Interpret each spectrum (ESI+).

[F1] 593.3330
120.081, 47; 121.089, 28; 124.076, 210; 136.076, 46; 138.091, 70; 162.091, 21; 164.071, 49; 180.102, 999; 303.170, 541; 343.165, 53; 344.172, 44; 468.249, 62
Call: Likely Urobilinogen, CCC1=C(C)C(Cc2[nH]c(Cc3[nH]c(CC4NC(=O)C(C)=C4CC)c(C)c3CCC(=O)O)c(CCC(=O)O)c2C)NC1=O (C33H44N4O6, [M+H]+). Likely class: Tetrapyrroles and derivatives. (p = 0.71). RT 2.8 min.
Annotated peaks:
468.249 C26H34N3O5+
343.165 C19H23N2O4+
303.170 C17H23N2O3+
180.102 C10H14NO2+
164.071 C9H10NO2+
138.091 C8H12NO+
136.076 C8H10NO+
124.076 C7H10NO+
120.081 C8H10N+
Candidates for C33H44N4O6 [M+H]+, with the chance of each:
Urobilinogen, CCC1=C(C)C(Cc2[nH]c(Cc3[nH]c(CC4NC(=O)C(C)=C4CC)c(C)c3CCC(=O)O)c(CCC(=O)O)c2C)NC1=O, p=0.71
CCC1=C(C)C(Cc2[nH]c(Cc3[nH]c(CC4NC(=O)C(CC)=C4C)c(C)c3CCC(=O)O)c(CCC(=O)O)c2C)NC1=O, p=0.06
none of these, p=0.23

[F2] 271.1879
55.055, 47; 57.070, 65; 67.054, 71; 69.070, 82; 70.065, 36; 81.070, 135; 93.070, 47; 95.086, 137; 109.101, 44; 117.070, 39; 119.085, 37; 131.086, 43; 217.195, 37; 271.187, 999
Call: Small ions: 70.065 C4H8N+, 69.070 C5H9+, 67.054 C5H7+, 57.070 C4H9+, 55.055 C4H7+. Commonly read as 70.065 (proline immonium), though other structures fit. RT 2.8 min.

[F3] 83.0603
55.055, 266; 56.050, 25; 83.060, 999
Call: Ion C4H7N2+, likely [M+H]+ of C4H6N2; structure open. RT 2.8 min.

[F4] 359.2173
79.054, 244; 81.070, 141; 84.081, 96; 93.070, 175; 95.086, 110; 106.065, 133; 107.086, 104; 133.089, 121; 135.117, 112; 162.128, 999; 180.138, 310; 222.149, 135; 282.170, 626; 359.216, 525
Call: Ranked ion formulas (unconfirmed): C17H31N2O6+ (100% of fragment height). If right, neutral C17H30N2O6, [M+H]+. If C17H31N2O6+: fragments: 282.170 C15H24NO4+, 222.149 C13H20NO2+, 180.138 C11H18NO+, 162.128 C11H16N+, 135.117 C10H15+, 107.086 C8H11+, 106.065 C7H8N+, 95.086 C7H11+, 93.070 C7H9+, 84.081 C5H10N+, 81.070 C6H9+, 79.054 C6H7+. RT 2.8 min.

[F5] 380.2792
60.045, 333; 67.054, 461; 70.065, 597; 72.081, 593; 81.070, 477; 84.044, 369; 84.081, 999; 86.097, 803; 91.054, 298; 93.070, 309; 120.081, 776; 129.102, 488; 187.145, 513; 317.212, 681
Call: Probably FA 18:3 amide of threonine, C22H37NO4, as [M+H]+. (p = 0.71). RT 2.8 min.
Annotated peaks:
317.212 C20H29O3+
120.081 C8H10N+
93.070 C7H9+
91.054 C7H7+
86.097 C5H12N+
84.081 C5H10N+
84.044 C4H6NO+
81.070 C6H9+
72.081 C4H10N+
70.065 C4H8N+
67.054 C5H7+
60.045 C2H6NO+

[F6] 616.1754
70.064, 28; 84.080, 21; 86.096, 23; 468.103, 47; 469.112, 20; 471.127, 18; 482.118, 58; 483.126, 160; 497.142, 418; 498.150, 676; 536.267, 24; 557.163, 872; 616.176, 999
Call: Ranked ion formulas (unconfirmed): C22H35ClN3O15+ (87% of fragment height). RT 2.8 min.

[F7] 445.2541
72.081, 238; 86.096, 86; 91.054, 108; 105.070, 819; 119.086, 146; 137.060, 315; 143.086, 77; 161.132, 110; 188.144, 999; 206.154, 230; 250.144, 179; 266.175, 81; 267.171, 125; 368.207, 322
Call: Ranked ion formulas (unconfirmed): C21H37N2O8+ (100% of fragment height). If C21H37N2O8+: fragments: 368.207 C19H30NO6+, 267.171 C14H23N2O3+, 266.175 C15H24NO3+, 250.144 C14H20NO3+, 206.154 C13H20NO+, 188.144 C13H18N+, 161.132 C12H17+, 143.086 C11H11+, 137.060 C8H9O2+, 119.086 C9H11+, 105.070 C8H9+, 91.054 C7H7+, 86.096 C5H12N+, 72.081 C4H10N+. RT 2.8 min.

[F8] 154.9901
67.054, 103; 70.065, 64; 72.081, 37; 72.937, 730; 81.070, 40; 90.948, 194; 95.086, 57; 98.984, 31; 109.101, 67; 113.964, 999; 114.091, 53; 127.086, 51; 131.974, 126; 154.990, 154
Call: Probably not a sample metabolite as such: iron adduct ion, FeC4H7N2O+. (p = 0.94). RT 2.9 min.

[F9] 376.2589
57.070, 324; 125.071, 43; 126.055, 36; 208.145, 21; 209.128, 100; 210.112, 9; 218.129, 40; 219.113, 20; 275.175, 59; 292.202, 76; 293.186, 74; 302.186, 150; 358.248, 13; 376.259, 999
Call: Likely CC(C)(C)C(=O)Nc1cc(NC(=O)C(C)(C)C)cc(NC(=O)C(C)(C)C)c1 (C21H33N3O3, [M+H]+). Likely class: Benzene and substituted derivatives. (p = 0.75). RT 2.9 min.
Annotated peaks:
376.259 C21H34N3O3+ (precursor)
302.186 C17H24N3O2+
293.186 C16H25N2O3+
292.202 C16H26N3O2+ (*Nc1cc(NC(=O)C(C)(C)C)cc(NC(=O)C(C)(C)C)c1)
275.175 C16H23N2O2+ (*c1cc(NC(=O)C(C)(C)C)cc(NC(=O)C(C)(C)C)c1)
219.113 C12H15N2O2+
218.129 C12H16N3O+
209.128 C11H17N2O2+
208.145 C11H18N3O+
126.055 C6H8NO2+
125.071 C6H9N2O+
57.070 C4H9+ (*C(C)(C)C)
Candidates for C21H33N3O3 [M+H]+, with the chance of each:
CC(C)(C)C(=O)Nc1cc(NC(=O)C(C)(C)C)cc(NC(=O)C(C)(C)C)c1, p=0.75
none of these, p=0.25

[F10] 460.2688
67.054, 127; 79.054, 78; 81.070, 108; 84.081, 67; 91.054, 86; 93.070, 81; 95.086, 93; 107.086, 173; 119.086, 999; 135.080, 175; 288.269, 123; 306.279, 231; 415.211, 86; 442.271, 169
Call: Ranked ion formulas (unconfirmed): C26H38NO6+ (91% of fragment height). If C26H38NO6+: fragment formulas: 415.211 C24H31O6+, 288.269 C20H34N+, 135.080 C9H11O+, 119.086 C9H11+, 107.086 C8H11+, 95.086 C7H11+, 93.070 C7H9+, 91.054 C7H7+, 84.081 C5H10N+, 81.070 C6H9+, 79.054 C6H7+, 67.054 C5H7+. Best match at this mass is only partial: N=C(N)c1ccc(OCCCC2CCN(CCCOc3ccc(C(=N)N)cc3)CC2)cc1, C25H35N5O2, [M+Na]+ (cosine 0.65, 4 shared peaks). RT 2.9 min.

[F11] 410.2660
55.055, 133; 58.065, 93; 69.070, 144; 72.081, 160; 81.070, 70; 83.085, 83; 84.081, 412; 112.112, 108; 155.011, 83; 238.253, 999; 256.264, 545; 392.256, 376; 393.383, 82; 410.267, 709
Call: Probably LPE O-14:1, C19H40NO6P, as [M+H]+. (p = 0.89). RT 2.9 min.
Annotated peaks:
410.267 C19H41NO6P+ (precursor)
392.256 C19H39NO5P+
256.264 C16H34NO+
238.253 C16H32N+
155.011 C3H8O5P+
112.112 C7H14N+
84.081 C5H10N+
83.085 C6H11+
81.070 C6H9+
72.081 C4H10N+
69.070 C5H9+
58.065 C3H8N+
55.055 C4H7+

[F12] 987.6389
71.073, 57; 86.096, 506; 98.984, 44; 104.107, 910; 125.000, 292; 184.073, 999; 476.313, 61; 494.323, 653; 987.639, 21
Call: Best ion formula, uncertain: C48H97N2O14P2+. Likely class: Glycerophospholipids. (p = 0.88). RT 2.9 min.
Annotated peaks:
987.639 C48H97N2O14P2+ (precursor)
494.323 C24H49NO7P+
476.313 C24H47NO6P+
184.073 C5H15NO4P+
125.000 C2H6O4P+
104.107 C5H14NO+
98.984 H4O4P+
86.096 C5H12N+

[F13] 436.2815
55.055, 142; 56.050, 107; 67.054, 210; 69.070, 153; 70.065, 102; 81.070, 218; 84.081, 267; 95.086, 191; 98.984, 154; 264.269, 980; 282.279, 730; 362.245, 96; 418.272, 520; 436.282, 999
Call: Probably LPE O-16:2, C21H42NO6P, as [M+H]+. (p = 0.76). RT 2.9 min.
Annotated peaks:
436.282 C21H43NO6P+ (precursor)
418.272 C21H41NO5P+
362.245 C18H37NO4P+
282.279 C18H36NO+
264.269 C18H34N+
98.984 H4O4P+
95.086 C7H11+
84.081 C5H10N+
81.070 C6H9+
70.065 C4H8N+
69.070 C5H9+
67.054 C5H7+
56.050 C3H6N+
55.055 C4H7+

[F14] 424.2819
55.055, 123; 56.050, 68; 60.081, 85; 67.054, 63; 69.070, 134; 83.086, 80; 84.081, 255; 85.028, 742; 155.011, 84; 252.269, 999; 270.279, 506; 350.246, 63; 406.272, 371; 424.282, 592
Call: Tentatively the lipid LPE O-15:1 (C20H42NO6P, [M+H]+). (p = 0.68). RT 2.9 min.
Annotated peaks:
424.282 C20H43NO6P+ (precursor)
406.272 C20H41NO5P+
350.246 C17H37NO4P+
270.279 C17H36NO+
252.269 C17H34N+
155.011 C3H8O5P+
85.028 C4H5O2+
84.081 C5H10N+
83.086 C6H11+
69.070 C5H9+
67.054 C5H7+
60.081 C3H10N+
56.050 C3H6N+
55.055 C4H7+

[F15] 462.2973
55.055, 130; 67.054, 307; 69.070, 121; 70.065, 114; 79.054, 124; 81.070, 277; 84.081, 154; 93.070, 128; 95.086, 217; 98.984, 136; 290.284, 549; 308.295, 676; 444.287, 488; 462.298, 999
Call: Probably LPE O-18:3, C23H44NO6P, as [M+H]+. (p = 0.85). RT 3.0 min.
Annotated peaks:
462.298 C23H45NO6P+ (precursor)
444.287 C23H43NO5P+
308.295 C20H38NO+
290.284 C20H36N+
98.984 H4O4P+
95.086 C7H11+
93.070 C7H9+
84.081 C5H10N+
81.070 C6H9+
79.054 C6H7+
70.065 C4H8N+
69.070 C5H9+
67.054 C5H7+
55.055 C4H7+

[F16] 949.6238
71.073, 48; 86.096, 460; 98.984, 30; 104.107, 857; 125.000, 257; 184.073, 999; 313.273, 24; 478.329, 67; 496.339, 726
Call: Small ions: 104.107 C5H14NO+, 86.096 C5H12N+. Commonly read as 104.107 (choline), though other structures fit. RT 3.0 min.

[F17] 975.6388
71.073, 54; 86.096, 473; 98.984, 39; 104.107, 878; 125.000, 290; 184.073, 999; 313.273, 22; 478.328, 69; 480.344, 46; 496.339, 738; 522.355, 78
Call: Small ions: 104.107 C5H14NO+, 86.096 C5H12N+. Commonly read as 104.107 (choline), though other structures fit. RT 3.0 min.

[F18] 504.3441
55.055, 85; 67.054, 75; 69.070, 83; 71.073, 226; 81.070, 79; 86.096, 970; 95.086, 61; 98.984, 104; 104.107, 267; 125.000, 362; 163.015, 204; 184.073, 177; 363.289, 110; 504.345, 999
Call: Best ion formula, uncertain: C26H51NO6P+. Likely class: Glycerophospholipids. (p = 0.84). RT 3.0 min.
Annotated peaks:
504.345 C26H51NO6P+ (precursor)
363.289 C23H39O3+
184.073 C5H15NO4P+
163.015 C5H8O4P+
125.000 C2H6O4P+
104.107 C5H14NO+
98.984 H4O4P+
95.086 C7H11+
86.096 C5H12N+
81.070 C6H9+
69.070 C5H9+
67.054 C5H7+
55.055 C4H7+

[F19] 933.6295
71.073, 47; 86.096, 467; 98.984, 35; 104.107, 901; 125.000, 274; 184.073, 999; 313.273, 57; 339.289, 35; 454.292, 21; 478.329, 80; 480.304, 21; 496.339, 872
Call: Small ions: 104.107 C5H14NO+, 86.096 C5H12N+. Commonly read as 104.107 (choline), though other structures fit. RT 3.0 min.

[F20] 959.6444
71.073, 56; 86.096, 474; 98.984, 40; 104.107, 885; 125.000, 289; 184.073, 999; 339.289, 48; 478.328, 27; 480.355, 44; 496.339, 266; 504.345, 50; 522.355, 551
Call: Small ions: 104.107 C5H14NO+, 86.096 C5H12N+. Commonly read as 104.107 (choline), though other structures fit. RT 3.0 min.

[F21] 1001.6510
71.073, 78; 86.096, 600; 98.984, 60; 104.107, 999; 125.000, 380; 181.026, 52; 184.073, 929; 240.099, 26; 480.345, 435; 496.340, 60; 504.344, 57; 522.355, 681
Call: Small ions: 104.107 C5H14NO+, 86.096 C5H12N+. Commonly read as 104.107 (choline), though other structures fit. RT 3.0 min.

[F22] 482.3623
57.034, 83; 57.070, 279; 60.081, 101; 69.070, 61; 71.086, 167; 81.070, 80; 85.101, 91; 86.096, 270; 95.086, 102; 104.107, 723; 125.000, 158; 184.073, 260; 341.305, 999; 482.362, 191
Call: Tentatively the lipid LPC O-16:0 (C24H52NO6P, [M+H]+). (p = 0.62). RT 3.0 min.
Annotated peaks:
482.362 C24H53NO6P+ (precursor)
341.305 C21H41O3+
184.073 C5H15NO4P+
125.000 C2H6O4P+
104.107 C5H14NO+
95.086 C7H11+
86.096 C5H12N+
85.101 C6H13+
81.070 C6H9+
71.086 C5H11+
69.070 C5H9+
60.081 C3H10N+
57.070 C4H9+
57.034 C3H5O+

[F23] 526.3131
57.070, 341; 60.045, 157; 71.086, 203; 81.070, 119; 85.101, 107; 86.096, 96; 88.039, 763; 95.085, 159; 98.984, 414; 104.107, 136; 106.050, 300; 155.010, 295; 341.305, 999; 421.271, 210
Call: Tentatively the lipid LPS 18:0 (C24H48NO9P, [M+H]+). (p = 0.69). RT 3.0 min.
Annotated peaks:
421.271 C21H42O6P+
341.305 C21H41O3+
155.010 C3H8O5P+
106.050 C3H8NO3+
104.107 C5H14NO+
98.984 H4O4P+
95.085 C7H11+
88.039 C3H6NO2+
86.096 C5H12N+
85.101 C6H13+
81.070 C6H9+
71.086 C5H11+
60.045 C2H6NO+
57.070 C4H9+

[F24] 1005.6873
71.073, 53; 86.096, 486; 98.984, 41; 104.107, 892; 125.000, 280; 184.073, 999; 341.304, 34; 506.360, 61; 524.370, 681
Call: Small ions: 104.107 C5H14NO+, 86.096 C5H12N+. Commonly read as 104.107 (choline), though other structures fit. RT 3.1 min.

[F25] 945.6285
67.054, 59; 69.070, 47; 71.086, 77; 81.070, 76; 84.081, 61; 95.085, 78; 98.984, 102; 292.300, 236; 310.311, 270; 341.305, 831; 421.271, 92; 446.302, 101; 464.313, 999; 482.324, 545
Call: Best ion formula, uncertain: C46H95N2O13P2+. This ion alone may not settle the call. (p = 0.84). RT 3.1 min.
Annotated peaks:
482.324 C23H49NO7P+
464.313 C23H47NO6P+
446.302 C23H45NO5P+
341.305 C21H41O3+
310.311 C20H40NO+
292.300 C20H38N+
98.984 H4O4P+
95.085 C7H11+
84.081 C5H10N+
81.070 C6H9+
71.086 C5H11+
69.070 C5H9+
67.054 C5H7+

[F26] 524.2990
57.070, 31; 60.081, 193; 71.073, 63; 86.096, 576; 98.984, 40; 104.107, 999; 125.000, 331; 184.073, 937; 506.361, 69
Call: Tentatively the lipid PC 16:1;O (C24H46NO9P, [M+H]+). (p = 0.70). RT 3.1 min.
Annotated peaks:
184.073 C5H15NO4P+
125.000 C2H6O4P+
104.107 C5H14NO+
86.096 C5H12N+
60.081 C3H10N+

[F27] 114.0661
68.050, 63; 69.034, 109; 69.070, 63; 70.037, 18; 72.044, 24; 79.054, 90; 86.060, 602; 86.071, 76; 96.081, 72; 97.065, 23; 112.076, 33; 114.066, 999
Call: Composition C4H8N3O+; not identified further. RT 3.1 min.

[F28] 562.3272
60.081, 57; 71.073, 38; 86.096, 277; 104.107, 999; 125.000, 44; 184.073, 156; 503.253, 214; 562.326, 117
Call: Tentatively the lipid LPC 18:0 (C26H54NO7P, [M+K]+). (p = 0.56). RT 3.1 min.
Annotated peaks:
562.326 C26H54KNO7P+ (precursor)
503.253 C23H45KO7P+
104.107 C5H14NO+
86.096 C5H12N+
60.081 C3H10N+

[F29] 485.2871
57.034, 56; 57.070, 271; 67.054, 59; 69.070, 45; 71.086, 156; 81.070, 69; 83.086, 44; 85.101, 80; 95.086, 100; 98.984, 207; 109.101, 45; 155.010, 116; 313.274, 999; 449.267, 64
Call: Tentatively the lipid LPG 16:0 (C22H45O9P, [M+H]+). (p = 0.67). RT 3.1 min.
Annotated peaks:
449.267 C22H42O7P+
313.274 C19H37O3+
155.010 C3H8O5P+
109.101 C8H13+
98.984 H4O4P+
95.086 C7H11+
85.101 C6H13+
83.086 C6H11+
81.070 C6H9+
71.086 C5H11+
69.070 C5H9+
67.054 C5H7+
57.070 C4H9+
57.034 C3H5O+

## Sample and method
Species: Mus musculus
Mass spectrometer: Q Exactive
This injection: health: healthy; treatment: uninfected control; setting: 5 cm from anus; material: large intestine tissue; time: 89 days post infection; method: reverse phase C8, positive ESI, Q Exactive Plus, ddMS2
Study: Mice GIMap Large-Intestine Positive
